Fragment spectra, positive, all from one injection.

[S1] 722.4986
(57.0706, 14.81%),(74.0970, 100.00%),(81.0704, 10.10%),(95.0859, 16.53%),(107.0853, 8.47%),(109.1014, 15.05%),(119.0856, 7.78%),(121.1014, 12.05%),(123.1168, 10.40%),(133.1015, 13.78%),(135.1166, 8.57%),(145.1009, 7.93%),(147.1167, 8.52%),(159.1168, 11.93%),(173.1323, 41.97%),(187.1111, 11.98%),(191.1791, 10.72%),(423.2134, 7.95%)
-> By mass alone: 119.0856 C9H11+, 109.1014 C8H13+, 107.0853 C8H11+, 95.0859 C7H11+. Retention 10.7 min.

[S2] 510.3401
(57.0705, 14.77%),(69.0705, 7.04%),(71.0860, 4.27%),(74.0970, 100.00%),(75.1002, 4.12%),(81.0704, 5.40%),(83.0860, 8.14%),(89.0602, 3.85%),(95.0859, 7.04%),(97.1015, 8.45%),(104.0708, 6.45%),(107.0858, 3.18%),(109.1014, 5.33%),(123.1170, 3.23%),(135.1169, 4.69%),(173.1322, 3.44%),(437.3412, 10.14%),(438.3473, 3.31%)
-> By mass alone: 109.1014 C8H13+, 104.0708 C4H10NO2+, 97.1015 C7H13+, 95.0859 C7H11+, 83.0860 C6H11+, 81.0704 C6H9+, 74.0970 C4H12N+. Tentative formulas, best first: C26H49NNaO7+ (72% of fragment height). Retention 10.7 min.

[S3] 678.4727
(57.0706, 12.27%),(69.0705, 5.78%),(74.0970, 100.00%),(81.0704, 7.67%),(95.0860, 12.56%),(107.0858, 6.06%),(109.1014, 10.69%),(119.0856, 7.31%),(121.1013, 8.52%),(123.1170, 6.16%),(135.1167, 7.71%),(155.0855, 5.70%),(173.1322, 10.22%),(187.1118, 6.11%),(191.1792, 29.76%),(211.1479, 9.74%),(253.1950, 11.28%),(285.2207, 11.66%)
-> By mass alone: 155.0855 C12H11+, 119.0856 C9H11+, 109.1014 C8H13+, 107.0858 C8H11+, 95.0860 C7H11+, 81.0704 C6H9+, 74.0970 C4H12N+. Retention 10.7 min.

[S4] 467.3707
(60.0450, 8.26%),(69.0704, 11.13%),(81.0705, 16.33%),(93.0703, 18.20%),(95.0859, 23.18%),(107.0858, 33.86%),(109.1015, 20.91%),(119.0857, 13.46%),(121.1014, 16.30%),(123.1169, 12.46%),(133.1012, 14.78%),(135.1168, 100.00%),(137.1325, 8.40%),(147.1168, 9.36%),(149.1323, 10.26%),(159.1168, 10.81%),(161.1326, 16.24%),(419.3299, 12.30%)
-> Ion C26H52NaO5+, likely [M+Na]+ of C26H52O5; structure open. Likely class: Organooxygen compounds. Another ion of the same compound would help confirm this. Retention 10.7 min.
Assigned peaks: 137.1325 C10H17+ | 119.0857 C9H11+ | 109.1015 C8H13+ | 107.0858 C8H11+ | 95.0859 C7H11+ | 93.0703 C7H9+ | 81.0705 C6H9+ | 69.0704 C5H9+

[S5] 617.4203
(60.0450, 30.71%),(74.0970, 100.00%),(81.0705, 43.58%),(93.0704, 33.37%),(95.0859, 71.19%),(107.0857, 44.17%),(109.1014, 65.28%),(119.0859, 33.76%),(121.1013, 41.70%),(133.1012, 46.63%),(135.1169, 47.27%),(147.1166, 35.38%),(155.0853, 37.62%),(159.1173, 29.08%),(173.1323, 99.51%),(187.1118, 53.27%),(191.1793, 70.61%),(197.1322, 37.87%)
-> Ion formula probably C40H57O5+. Another ion of the same compound would help confirm this. Retention 10.7 min.
Assigned peaks: 197.1322 C15H17+ | 191.1793 C14H23+ | 187.1118 C13H15O+ | 155.0853 C12H11+ | 119.0859 C9H11+ | 109.1014 C8H13+ | 107.0857 C8H11+ | 95.0859 C7H11+ | 93.0704 C7H9+ | 81.0705 C6H9+

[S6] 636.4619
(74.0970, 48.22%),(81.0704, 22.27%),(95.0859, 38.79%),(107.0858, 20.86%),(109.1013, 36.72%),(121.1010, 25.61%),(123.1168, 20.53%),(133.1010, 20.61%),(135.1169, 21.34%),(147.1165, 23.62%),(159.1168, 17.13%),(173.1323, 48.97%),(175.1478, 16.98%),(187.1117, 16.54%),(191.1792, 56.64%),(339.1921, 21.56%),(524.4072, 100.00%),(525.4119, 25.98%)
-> By mass alone: 109.1013 C8H13+, 107.0858 C8H11+, 95.0859 C7H11+, 81.0704 C6H9+, 74.0970 C4H12N+. Retention 10.7 min.

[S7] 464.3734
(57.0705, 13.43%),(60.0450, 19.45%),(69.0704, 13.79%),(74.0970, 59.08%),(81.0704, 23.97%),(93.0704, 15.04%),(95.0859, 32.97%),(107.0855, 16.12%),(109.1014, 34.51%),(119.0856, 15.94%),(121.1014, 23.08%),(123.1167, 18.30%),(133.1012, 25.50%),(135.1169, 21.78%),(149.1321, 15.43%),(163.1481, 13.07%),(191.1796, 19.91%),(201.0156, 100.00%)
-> Ion formula probably C28H50NO4+. This scan alone may not settle the call. Retention 10.7 min.
Assigned peaks: 191.1796 C14H23+ | 163.1481 C12H19+ | 119.0856 C9H11+ | 109.1014 C8H13+ | 107.0855 C8H11+ | 95.0859 C7H11+ | 93.0704 C7H9+ | 81.0704 C6H9+ | 69.0704 C5H9+ | 57.0705 C4H9+

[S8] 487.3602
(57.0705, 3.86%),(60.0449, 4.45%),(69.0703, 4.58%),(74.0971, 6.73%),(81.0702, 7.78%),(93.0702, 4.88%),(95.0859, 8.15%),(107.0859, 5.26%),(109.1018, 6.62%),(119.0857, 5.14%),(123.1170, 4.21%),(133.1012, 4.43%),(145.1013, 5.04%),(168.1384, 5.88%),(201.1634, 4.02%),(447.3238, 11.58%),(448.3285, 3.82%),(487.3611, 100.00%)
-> Ion C25H52NaO7+, likely [M+Na]+ of C25H52O7; structure open. Likely class: Organooxygen compounds. Another ion of the same compound would help confirm this. Retention 10.7 min.
Assigned peaks: 487.3611 C25H52NaO7+ (precursor) | 201.1634 C15H21+ | 119.0857 C9H11+ | 109.1018 C8H13+ | 107.0859 C8H11+ | 95.0859 C7H11+ | 93.0702 C7H9+ | 81.0702 C6H9+ | 69.0703 C5H9+ | 57.0705 C4H9+

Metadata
Source given for the study: environmental samples
MS platform: Q Exactive HF
Study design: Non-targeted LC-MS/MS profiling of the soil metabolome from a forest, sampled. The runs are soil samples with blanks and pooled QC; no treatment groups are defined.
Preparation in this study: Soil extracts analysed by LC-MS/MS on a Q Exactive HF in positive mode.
Material: forest soil
Setting: forest
Method: positive mode LC-MS/MS, Q Exactive HF
Title: Tuebingen Forest Soil Meta-Metabolome
MassIVE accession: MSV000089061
